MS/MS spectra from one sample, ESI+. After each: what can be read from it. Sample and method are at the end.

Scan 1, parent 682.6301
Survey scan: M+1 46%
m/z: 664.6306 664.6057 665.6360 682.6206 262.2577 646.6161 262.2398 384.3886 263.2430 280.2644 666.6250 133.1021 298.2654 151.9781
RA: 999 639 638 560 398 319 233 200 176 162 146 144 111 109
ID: By mass alone: 133.1021 C10H13+. RT = 5.7 min Collision energy 20.

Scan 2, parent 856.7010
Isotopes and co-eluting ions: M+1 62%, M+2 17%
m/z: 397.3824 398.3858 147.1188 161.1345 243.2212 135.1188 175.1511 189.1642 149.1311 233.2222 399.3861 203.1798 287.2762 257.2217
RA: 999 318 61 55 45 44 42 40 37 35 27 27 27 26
assignment: [C29H49+] - - - - - - - - - - - - -
ID: CCCCCC=CCC=CCCCCCCCC(=O)OCC1OC(OC2CCC3(C)C(=CCC4C3CCC3(C)C(C(C)CCC(CC)C(C)C)CCC43)C2)C(O)C(O)C1O or a close isomer (C53H90O7, [M+NH4]+). Class: Steroids and steroid derivatives. This scan alone may not settle the call. RT = 6.0 min Collision energy 20.
Structure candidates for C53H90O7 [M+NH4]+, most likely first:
CCCCCC=CCC=CCCCCCCCC(=O)OCC1OC(OC2CCC3(C)C(=CCC4C3CCC3(C)C(C(C)CCC(CC)C(C)C)CCC43)C2)C(O)C(O)C1O (0.26)
CCCCCCC=CCC=CCCCCCCC(=O)OCC1OC(OC2CCC3(C)C(=CCC4C3CCC3(C)C(C(C)CCC(CC)C(C)C)CCC43)C2)C(O)C(O)C1O (0.04)
CCCCCCC=CCC=CCCCCCCCC(=O)OCC1OC(OC2CCC3(C)C(=CCC4C3CCC3(C)C(C(C)CCC(C)C(C)C)CCC43)C2)C(O)C(O)C1O (0.04)
none of these (0.66)

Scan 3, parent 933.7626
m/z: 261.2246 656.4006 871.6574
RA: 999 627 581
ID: Ion formula C59H101N2O6+; adduct and structure open. Another ion of the same compound would help confirm this. Much of the strong signal is not assigned to this ion. RT = 7.4 min Collision energy 20.

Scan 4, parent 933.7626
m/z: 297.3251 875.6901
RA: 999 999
assignment: [C19H41N2+] [C55H91N2O6+ (C4H10 lost)]
ID: Best ion formula, uncertain: C59H101N2O6+. Another ion of the same compound would help confirm this. RT = 7.4 min Collision energy 20.

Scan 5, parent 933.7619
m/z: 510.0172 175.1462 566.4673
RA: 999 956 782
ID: Ion formula C59H101N2O6+; adduct and structure open. Another ion of the same compound would help confirm this. RT = 7.5 min Collision energy 20.

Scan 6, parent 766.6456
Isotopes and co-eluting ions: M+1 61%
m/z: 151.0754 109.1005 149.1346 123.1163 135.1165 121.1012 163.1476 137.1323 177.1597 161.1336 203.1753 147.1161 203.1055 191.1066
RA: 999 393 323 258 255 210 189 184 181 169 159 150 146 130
assignment: [C9H11O2+] [C8H13+] - [C9H15+] [C10H15+] [C9H13+] [C12H19+] [C10H17+] - [C12H17+] - [C11H15+] [C13H15O2+] [C12H15O2+]
ID: Likely formula C53H80O2 ([M+NH4]+, ion C53H84NO2+). RT = 7.9 min Collision energy 20.
Structure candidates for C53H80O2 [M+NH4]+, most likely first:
Plastoquinone, CC(C)=CCCC(C)=CCCC(C)=CCCC(C)=CCCC(C)=CCCC(C)=CCCC(C)=CCCC(C)=CCCC(C)=CCC1=CC(=O)C(C)=C(C)C1=O (0.46)
CC(C)=CCCC(C)=CCCC(C)=CCCC(C)=CCCC(C)=CCCC=C(C)CCC(C)=CCCC(C)=CCCC(C)=CCC1=CC(=O)C(C)=C(C)C1=O (0.04)
none of these (0.50)

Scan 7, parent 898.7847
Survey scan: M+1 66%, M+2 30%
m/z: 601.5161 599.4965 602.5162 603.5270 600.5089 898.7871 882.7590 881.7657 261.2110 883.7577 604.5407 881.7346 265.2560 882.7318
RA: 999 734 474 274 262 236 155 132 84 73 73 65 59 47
assignment: [C39H69O4+] - [C38H68NO4+] - [C39H68O4+•] [C57H104NO6+ (precursor)] [C56H100NO6+ (CH4 lost)] - - - - - - -
ID: Ion formula C57H104NO6+; adduct and structure open. Class: Glycerolipids. This scan alone may not settle the call. RT = 8.3 min Collision energy 20.

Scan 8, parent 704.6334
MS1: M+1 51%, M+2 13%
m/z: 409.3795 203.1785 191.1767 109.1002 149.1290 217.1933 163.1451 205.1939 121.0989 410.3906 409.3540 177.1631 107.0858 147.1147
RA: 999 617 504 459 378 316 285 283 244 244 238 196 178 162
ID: Best ion formula, uncertain: C48H82NO2+. This scan alone may not settle the call. RT = 8.7 min Collision energy 20.

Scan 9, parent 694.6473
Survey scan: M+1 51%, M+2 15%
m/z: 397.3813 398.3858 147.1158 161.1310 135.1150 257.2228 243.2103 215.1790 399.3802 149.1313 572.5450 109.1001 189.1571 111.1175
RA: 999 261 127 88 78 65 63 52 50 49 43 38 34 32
assignment: [C29H49+] - [C11H15+] - - - [C18H27+] [C16H23+] - - - - - -
ID: [M+NH4]+ of C47H80O2; a weak lead is SE 29:1/18:2, CCCCCC=CCC=CCCCCCCCC(=O)OC1CCC2(C)C(=CCC3C2CCC2(C)C(C(C)CCC(CC)C(C)C)CCC32)C1 or something close to it. Class: Steroids and steroid derivatives. This scan alone may not settle the call. RT = 9.4 min Collision energy 20.
Structure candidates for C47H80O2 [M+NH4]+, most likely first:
SE 29:1/18:2, CCCCCC=CCC=CCCCCCCCC(=O)OC1CCC2(C)C(=CCC3C2CCC2(C)C(C(C)CCC(CC)C(C)C)CCC32)C1 (0.51)
none of these (0.49)

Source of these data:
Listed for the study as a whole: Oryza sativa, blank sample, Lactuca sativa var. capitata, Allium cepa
Mass spectrometer: Waters Xevo G2 Q-Tof
This injection: biomaterial provider: Hoshi University; tissue: pericarp; organism: Citrus sphaerocarpa
Data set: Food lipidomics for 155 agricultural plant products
